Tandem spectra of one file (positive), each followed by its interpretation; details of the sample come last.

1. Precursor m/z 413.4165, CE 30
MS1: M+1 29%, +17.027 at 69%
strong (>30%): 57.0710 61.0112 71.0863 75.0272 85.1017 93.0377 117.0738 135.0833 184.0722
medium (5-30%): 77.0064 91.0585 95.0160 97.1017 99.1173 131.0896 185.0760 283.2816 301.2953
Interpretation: Fragments with one fitting formula: 99.1173 C7H15+, 97.1017 C7H13+, 85.1017 C6H13+. RT = 7.9 min

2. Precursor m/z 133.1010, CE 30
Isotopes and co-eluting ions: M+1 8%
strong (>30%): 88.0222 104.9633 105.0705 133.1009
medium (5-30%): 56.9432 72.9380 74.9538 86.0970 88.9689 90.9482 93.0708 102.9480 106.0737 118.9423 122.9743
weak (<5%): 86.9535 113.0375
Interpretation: Mass differences fit C2H4 to 105.0705. Fragments with one fitting formula: 105.0705 C8H9+. RT = 7.9 min

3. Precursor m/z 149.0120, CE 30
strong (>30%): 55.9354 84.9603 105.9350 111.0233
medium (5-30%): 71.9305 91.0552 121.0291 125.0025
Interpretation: Likely inorganic or metal-containing ion. (p = 0.80). RT = 8.0 min

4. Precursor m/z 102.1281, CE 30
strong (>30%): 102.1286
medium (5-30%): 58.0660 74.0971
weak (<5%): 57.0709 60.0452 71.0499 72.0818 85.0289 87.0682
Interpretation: Mass differences fit C2H4 to 74.0971. Fragments with one fitting formula: 74.0971 C4H12N+. RT = 8.0 min

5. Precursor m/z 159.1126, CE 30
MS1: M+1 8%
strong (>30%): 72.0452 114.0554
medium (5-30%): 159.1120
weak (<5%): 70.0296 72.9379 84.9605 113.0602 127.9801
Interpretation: [M+H]+ of C7H14N2O2; a weak lead is N,N-dimethylmorpholine-4-carboxamide, CN(C)C(=O)N1CCOCC1 or something close to it. (p = 0.51). RT = 8.0 min.
Ranked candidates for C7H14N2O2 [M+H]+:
  N,N-dimethylmorpholine-4-carboxamide, CN(C)C(=O)N1CCOCC1 (0.40)
  other (0.60)
Peaks:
  72.0452 = C3H6NO+ (C4H9NO lost)
  114.0554 = C5H8NO2+ (C2H7N lost)
  159.1120 = C7H15N2O2+ (precursor)

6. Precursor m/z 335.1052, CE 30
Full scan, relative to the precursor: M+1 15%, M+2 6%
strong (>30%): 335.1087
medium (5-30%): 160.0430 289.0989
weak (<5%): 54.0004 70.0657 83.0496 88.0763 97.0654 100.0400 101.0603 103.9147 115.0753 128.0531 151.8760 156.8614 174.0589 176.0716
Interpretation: The ion is C16H19N2O4S+. Class: Peptidomimetics. (p = 1.00). RT = 8.0 min.
Peaks:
  70.0657 = C4H8N+
  83.0496 = C5H7O+
  88.0763 = C4H10NO+
  97.0654 = C6H9O+
  100.0400 = C4H6NO2+
  101.0603 = C5H9O2+
  115.0753 = C6H11O2+
  128.0531 = C6H10NS+
  160.0430 = C6H10NO2S+ (C10H9NO2 lost)
  174.0589 = C7H12NO2S+ (C9H7NO2 lost)
  176.0716 = C10H10NO2+ (C6H9NO2S lost)
  335.1087 = C16H19N2O4S+ (precursor)

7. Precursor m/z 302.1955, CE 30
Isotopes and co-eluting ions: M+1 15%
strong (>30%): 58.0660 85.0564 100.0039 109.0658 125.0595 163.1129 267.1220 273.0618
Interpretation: Tentative composition C15H28NO5+. (p = 0.74). RT = 8.0 min.
Peaks:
  58.0660 = C3H8N+
  100.0039 = C3H2NO3+
  109.0658 = C7H9O+ (C8H19NO4 lost)
  125.0595 = C7H9O2+ (C8H19NO3 lost)
  163.1129 = C11H15O+ (C4H13NO4 lost)

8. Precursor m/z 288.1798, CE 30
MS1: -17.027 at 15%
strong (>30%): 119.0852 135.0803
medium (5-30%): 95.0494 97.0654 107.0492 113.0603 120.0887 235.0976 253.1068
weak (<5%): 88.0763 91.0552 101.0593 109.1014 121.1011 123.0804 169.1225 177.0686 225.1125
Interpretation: C14H26NO5+; most likely C14H22O5 as [M+NH4]+. No structure assigned. (p = 0.73). RT = 8.0 min.
Peaks:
  91.0552 = C7H7+ (C7H19NO5 lost)
  95.0494 = C6H7O+ (C8H19NO4 lost)
  97.0654 = C6H9O+ (C8H17NO4 lost)
  107.0492 = C7H7O+ (C7H19NO4 lost)
  113.0603 = C6H9O2+ (C8H17NO3 lost)
  119.0852 = C9H11+ (C5H15NO5 lost)
  121.1011 = C9H13+ (C5H13NO5 lost)
  123.0804 = C8H11O+ (C6H15NO4 lost)
  135.0803 = C9H11O+ (C5H15NO4 lost)
  169.1225 = C10H17O2+ (C4H9NO3 lost)
  225.1125 = C12H17O4+ (C2H9NO lost)

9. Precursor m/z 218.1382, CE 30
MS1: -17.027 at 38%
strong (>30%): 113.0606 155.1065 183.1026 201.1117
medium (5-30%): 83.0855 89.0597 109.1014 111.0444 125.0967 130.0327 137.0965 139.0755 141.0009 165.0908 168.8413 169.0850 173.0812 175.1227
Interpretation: C10H20NO4+; most likely C10H16O4 as [M+NH4]+. No structure assigned. (p = 0.97). RT = 8.0 min.
Ranked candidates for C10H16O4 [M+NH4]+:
  Camphoric acid, CC1(C(=O)O)CCC(C(=O)O)C1(C)C (0.36)
  5,7-dioxodecanoic acid, CCCC(=O)CC(=O)CCCC(=O)O (0.05)
  2-[1-(carboxymethyl)cyclohexyl]acetic acid, O=C(O)CC1(CC(=O)O)CCCCC1 (0.03)
  other (0.56)
Peaks:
  83.0855 = C6H11+ (C4H9NO4 lost)
  89.0597 = C4H9O2+ (C6H11NO2 lost)
  109.1014 = C8H13+ (C2H7NO4 lost)
  111.0444 = C6H7O2+ (C4H13NO2 lost)
  113.0606 = C6H9O2+ (C4H11NO2 lost)
  125.0967 = C8H13O+ (C2H7NO3 lost)
  137.0965 = C9H13O+ (CH7NO3 lost)
  139.0755 = C8H11O2+ (C2H9NO2 lost)
  155.1065 = C9H15O2+ (CH5NO2 lost)
  165.0908 = C10H13O2+ (2 H2O + NH3 lost)
  173.0812 = C8H13O4+ (C2H7N lost)
  183.1026 = C10H15O3+ (H2O + NH3 lost)

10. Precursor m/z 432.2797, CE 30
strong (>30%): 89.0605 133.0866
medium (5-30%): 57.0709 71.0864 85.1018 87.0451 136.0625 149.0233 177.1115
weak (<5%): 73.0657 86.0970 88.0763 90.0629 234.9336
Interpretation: Likely Nonaethylene glycol, OCCOCCOCCOCCOCCOCCOCCOCCOCCO (C18H38O10, [M+NH4]+). (p = 0.85). RT = 8.0 min.
Ranked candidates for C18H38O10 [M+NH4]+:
  Nonaethylene glycol, OCCOCCOCCOCCOCCOCCOCCOCCOCCO (0.85)
  other (0.15)
Peaks:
  57.0709 = C4H9+
  71.0864 = C5H11+
  85.1018 = C6H13+
  87.0451 = C4H7O2+
  89.0605 = C4H9O2+
  133.0866 = C6H13O3+
  149.0233 = C8H5O3+

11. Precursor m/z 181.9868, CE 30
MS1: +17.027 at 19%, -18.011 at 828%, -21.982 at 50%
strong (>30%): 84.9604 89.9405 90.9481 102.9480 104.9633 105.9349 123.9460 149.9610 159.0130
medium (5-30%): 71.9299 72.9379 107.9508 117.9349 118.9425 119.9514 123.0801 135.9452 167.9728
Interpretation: Likely inorganic or metal-containing ion. (p = 0.80). RT = 8.0 min

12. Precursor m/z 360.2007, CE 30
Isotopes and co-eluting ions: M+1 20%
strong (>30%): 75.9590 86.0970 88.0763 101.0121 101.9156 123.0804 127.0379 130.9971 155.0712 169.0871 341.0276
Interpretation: Tentative composition C17H30NO7+. This scan alone may not settle the call. (p = 0.76). RT = 8.0 min.
Peaks:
  86.0970 = C5H12N+
  88.0763 = C4H10NO+
  123.0804 = C8H11O+
  130.9971 = C4H3O5+
  155.0712 = C8H11O3+
  169.0871 = C9H13O3+ (C8H17NO4 lost)

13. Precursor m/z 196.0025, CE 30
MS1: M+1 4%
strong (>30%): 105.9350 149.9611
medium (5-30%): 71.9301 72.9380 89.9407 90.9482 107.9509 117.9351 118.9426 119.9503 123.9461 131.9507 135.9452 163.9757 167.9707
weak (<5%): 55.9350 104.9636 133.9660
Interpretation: Likely inorganic or metal-containing ion. (p = 0.80). RT = 8.1 min

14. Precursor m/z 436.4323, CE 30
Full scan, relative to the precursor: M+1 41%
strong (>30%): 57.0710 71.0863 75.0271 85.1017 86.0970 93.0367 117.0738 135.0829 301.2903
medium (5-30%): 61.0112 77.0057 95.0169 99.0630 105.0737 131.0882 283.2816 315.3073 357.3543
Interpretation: Fragments with one fitting formula: 86.0970 C5H12N+, 85.1017 C6H13+. RT = 8.1 min

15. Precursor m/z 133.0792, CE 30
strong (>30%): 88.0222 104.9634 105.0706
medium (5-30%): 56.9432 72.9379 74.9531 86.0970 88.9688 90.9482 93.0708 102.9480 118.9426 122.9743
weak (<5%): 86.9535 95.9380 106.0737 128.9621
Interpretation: Tentative composition C5H13N2S+. Some main peaks are unassigned, so the spectrum may be mixed. RT = 8.1 min

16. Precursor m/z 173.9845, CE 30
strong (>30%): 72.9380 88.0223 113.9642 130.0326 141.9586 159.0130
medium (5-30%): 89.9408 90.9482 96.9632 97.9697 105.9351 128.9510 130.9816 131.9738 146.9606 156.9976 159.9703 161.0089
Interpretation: Likely inorganic or metal-containing ion. (p = 0.80). RT = 8.1 min

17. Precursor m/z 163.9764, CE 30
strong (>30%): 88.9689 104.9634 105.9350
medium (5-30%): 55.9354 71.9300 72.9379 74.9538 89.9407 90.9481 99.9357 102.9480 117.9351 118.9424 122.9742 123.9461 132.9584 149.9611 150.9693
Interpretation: Likely inorganic or metal-containing ion. (p = 0.80). RT = 8.1 min

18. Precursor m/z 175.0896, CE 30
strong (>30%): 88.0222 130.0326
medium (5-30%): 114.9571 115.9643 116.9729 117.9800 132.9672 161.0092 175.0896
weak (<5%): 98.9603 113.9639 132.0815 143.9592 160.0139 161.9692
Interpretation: C7H15N2OS+; most likely C7H14N2OS as [M+H]+. No structure assigned. (p = 0.89). RT = 8.1 min.
Ranked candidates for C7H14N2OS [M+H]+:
  N,N-dimethylmorpholine-4-carbothioamide, CN(C)C(=S)N1CCOCC1 (0.37)
  other (0.63)
Peaks:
  88.0222 = C3H6NS+ (C4H9NO lost)
  130.0326 = C5H8NOS+ (C2H7N lost)
  175.0896 = C7H15N2OS+ (precursor)

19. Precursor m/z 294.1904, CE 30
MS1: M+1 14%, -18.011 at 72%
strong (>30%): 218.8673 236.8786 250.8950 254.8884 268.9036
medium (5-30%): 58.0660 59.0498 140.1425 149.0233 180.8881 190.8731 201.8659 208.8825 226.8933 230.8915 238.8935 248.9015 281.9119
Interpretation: Likely inorganic or metal-containing ion. (p = 0.80). RT = 8.1 min

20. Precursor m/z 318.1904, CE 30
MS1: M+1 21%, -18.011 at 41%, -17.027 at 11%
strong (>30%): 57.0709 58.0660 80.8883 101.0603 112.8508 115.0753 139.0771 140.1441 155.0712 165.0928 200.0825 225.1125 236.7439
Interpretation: Tentative composition C15H28NO6+. (p = 0.70). RT = 8.1 min.
Peaks:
  57.0709 = C4H9+
  58.0660 = C3H8N+
  101.0603 = C5H9O2+
  115.0753 = C6H11O2+
  140.1441 = C9H18N+ (C6H10O6 lost)
  155.0712 = C8H11O3+ (C7H17NO3 lost)
  225.1125 = C12H17O4+ (C3H11NO2 lost)

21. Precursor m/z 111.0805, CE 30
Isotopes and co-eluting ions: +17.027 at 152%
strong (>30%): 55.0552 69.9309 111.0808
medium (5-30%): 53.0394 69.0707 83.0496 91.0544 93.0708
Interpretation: Tentative composition C7H11O+. (p = 0.79). RT = 8.1 min.
Ranked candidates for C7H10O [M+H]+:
  2-Ethyl-5-methylfuran, CCc1ccc(C)o1 (0.14)
  1-(2-methyl-2-bicyclo[1.1.0]butanyl)ethanone, CC(=O)C1(C)C2CC21 (0.06)
  2-butylidenecyclopropan-1-one, CCCC=C1CC1=O (0.04)
  other (0.76)
Peaks:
  53.0394 = C4H5+ (C3H6O lost)
  55.0552 = C4H7+ (C3H4O lost)
  69.0707 = C5H9+ (C2H2O lost)
  83.0496 = C5H7O+ (C2H4 lost)
  93.0708 = C7H9+ (H2O lost)
  111.0808 = C7H11O+ (precursor)

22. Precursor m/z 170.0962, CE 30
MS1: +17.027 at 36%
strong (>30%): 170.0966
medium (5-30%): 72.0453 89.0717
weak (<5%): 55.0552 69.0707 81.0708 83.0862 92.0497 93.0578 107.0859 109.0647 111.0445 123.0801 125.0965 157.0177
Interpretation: The ion is C12H12N+. RT = 8.1 min

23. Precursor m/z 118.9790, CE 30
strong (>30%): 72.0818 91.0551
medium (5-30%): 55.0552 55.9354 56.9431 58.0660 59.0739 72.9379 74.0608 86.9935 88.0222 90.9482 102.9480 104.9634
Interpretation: Likely inorganic or metal-containing ion. This scan alone may not settle the call. (p = 0.78). RT = 8.1 min

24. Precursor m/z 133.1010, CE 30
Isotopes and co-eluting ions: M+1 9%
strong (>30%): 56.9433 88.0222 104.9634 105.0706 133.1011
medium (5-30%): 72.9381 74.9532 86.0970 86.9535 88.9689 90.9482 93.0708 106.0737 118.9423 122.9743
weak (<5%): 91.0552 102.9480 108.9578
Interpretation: Mass differences fit C2H4 to 105.0706. Fragments with one fitting formula: 105.0706 C8H9+. RT = 8.1 min

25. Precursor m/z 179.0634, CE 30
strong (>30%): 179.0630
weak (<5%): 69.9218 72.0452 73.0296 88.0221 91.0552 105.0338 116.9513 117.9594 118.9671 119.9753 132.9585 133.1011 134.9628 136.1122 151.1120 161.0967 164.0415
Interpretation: Likely inorganic or metal-containing ion. This scan alone may not settle the call. (p = 0.78). RT = 8.1 min

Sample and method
Source: Homo sapiens
MS platform: Agilent 6545 QTOF
Sample: extract: 80% methanol; strain: MDA-MB-231; material: breast cancer cells; genotype: control (empty vector); chromatography: Reversed phase; Agilent InfityLab Poroshell 120 SB-C18 (100 x 2.1mm, 2.7um)
Data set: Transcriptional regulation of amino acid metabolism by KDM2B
